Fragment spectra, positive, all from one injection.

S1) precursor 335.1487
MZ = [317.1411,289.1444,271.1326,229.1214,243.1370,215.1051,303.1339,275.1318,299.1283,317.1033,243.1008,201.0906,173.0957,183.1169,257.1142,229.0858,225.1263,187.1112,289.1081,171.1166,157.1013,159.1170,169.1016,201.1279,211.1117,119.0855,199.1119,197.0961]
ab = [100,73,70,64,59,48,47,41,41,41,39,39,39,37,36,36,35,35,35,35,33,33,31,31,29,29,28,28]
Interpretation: By mass alone: 171.1166 C13H15+, 169.1016 C13H13+, 159.1170 C12H15+, 119.0855 C9H11+. No formula scored well. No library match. Observed at 284 s.

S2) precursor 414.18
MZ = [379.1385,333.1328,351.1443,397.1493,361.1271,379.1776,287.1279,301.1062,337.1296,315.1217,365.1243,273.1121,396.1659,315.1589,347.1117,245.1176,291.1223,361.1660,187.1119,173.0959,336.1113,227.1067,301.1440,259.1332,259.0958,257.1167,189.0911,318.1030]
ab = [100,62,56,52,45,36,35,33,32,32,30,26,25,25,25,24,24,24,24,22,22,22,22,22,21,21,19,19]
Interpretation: Likely metal adduct ion. (p = 0.74). Observed at 285 s.

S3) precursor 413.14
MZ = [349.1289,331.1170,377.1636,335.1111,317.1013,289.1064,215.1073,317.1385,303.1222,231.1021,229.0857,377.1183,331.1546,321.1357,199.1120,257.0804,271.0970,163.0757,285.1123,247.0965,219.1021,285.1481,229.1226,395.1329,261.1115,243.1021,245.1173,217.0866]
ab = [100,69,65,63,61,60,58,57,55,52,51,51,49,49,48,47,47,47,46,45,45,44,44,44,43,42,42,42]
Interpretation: Likely calcium adduct ion: CaC14H31NO8S+. (p = 0.69). Observed at 286 s.

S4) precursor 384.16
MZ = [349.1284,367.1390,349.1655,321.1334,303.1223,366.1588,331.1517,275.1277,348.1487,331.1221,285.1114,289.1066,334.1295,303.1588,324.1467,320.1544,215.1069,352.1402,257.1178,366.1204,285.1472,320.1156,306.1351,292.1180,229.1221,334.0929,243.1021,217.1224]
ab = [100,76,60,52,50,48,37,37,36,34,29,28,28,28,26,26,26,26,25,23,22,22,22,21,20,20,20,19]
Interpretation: Likely metal adduct ion. (p = 0.66). Observed at 289 s.

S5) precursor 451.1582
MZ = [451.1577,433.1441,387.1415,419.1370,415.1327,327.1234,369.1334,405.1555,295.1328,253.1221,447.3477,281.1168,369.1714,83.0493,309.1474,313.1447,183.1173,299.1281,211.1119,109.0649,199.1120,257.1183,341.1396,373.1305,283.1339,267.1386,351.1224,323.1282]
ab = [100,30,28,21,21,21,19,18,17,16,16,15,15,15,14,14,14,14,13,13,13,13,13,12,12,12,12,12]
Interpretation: By mass alone: 109.0649 C7H9O+, 83.0493 C5H7O+. No formula scored well. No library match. Observed at 290 s.

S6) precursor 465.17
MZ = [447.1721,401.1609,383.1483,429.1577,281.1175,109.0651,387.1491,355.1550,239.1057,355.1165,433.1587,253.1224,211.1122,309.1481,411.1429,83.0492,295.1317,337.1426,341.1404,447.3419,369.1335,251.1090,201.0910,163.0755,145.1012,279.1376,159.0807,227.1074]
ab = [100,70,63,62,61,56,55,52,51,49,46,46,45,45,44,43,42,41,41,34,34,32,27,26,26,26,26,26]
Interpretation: By mass alone: 145.1012 C11H13+, 109.0651 C7H9O+, 83.0492 C5H7O+. No formula scored well. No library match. Observed at 291 s.

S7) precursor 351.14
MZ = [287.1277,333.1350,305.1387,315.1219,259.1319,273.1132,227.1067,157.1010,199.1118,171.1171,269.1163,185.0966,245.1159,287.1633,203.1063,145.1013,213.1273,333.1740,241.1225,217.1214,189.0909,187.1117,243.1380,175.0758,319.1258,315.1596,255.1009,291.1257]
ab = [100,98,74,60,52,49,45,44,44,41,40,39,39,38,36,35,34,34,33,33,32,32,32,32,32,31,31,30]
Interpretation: Likely calcium adduct ion: CaC18H28O2Cl+. (p = 0.57). Observed at 292 s.

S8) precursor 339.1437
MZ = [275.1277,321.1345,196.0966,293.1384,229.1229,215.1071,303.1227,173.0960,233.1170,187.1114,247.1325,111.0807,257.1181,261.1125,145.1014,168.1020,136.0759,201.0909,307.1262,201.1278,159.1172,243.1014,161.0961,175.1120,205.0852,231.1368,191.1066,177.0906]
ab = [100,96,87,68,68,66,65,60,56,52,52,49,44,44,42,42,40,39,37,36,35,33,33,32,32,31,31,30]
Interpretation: By mass alone: 159.1172 C12H15+, 145.1014 C11H13+, 136.0759 C8H10NO+, 111.0807 C7H11O+. Often a marker: 136.0759 (tyrosine immonium); isomers are possible. No formula scored well. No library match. Observed at 294 s.

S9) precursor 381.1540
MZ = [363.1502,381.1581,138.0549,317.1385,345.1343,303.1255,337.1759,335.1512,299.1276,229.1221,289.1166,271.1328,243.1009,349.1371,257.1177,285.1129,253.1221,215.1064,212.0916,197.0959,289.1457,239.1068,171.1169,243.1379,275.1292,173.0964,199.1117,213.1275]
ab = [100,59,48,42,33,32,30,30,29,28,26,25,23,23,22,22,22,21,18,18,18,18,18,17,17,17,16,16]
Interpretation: By mass alone: 171.1169 C13H15+. No formula scored well. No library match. Observed at 298 s.

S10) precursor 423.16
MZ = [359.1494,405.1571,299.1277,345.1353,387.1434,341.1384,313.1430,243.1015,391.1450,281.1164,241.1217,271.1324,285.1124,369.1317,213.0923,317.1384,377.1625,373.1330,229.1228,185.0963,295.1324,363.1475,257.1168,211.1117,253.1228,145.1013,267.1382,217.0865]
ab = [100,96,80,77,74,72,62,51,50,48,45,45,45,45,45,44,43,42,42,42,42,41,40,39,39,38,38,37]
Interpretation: Likely metal adduct ion. (p = 0.60). Observed at 304 s.

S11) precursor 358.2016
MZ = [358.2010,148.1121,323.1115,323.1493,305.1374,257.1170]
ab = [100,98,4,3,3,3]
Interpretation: By mass alone: 148.1121 C10H14N+. No formula scored well. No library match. Observed at 306 s.

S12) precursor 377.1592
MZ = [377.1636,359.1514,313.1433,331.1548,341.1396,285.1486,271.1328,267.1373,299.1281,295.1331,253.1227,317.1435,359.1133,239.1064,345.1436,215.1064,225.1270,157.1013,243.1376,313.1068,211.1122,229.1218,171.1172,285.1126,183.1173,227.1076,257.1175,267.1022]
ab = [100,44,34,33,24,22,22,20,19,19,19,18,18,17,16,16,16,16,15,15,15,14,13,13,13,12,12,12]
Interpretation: By mass alone: 171.1172 C13H15+. No formula scored well. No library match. Observed at 306 s.

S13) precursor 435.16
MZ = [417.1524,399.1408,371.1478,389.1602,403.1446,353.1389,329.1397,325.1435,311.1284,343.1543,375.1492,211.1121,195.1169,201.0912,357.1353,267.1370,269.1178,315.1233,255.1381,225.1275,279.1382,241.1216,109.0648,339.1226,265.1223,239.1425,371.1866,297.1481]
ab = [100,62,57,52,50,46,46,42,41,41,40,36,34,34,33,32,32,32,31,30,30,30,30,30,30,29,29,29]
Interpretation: No formula scored well. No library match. Observed at 312 s.

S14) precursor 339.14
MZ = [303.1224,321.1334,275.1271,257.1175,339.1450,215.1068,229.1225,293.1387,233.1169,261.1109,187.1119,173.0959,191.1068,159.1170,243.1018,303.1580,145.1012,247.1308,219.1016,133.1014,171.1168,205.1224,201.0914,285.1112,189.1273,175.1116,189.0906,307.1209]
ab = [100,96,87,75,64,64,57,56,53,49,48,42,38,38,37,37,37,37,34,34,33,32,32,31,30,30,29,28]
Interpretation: Likely calcium adduct ion: CaC17H28O2Cl+. (p = 0.63). Observed at 318 s.

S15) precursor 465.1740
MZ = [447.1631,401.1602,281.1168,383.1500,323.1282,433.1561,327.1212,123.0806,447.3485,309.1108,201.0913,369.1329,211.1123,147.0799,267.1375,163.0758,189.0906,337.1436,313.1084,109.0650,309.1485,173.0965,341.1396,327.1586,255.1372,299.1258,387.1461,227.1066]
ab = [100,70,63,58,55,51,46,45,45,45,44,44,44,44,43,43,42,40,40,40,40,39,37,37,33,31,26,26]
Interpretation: By mass alone: 123.0806 C8H11O+, 109.0650 C7H9O+. No formula scored well. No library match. Observed at 319 s.

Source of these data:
Source given for the study: environmental samples
Acquired on: Q Exactive
Material: seawater dissolved organic matter
Latitude and longitude as deposited: 34.85 N, 121.59 W
Extract: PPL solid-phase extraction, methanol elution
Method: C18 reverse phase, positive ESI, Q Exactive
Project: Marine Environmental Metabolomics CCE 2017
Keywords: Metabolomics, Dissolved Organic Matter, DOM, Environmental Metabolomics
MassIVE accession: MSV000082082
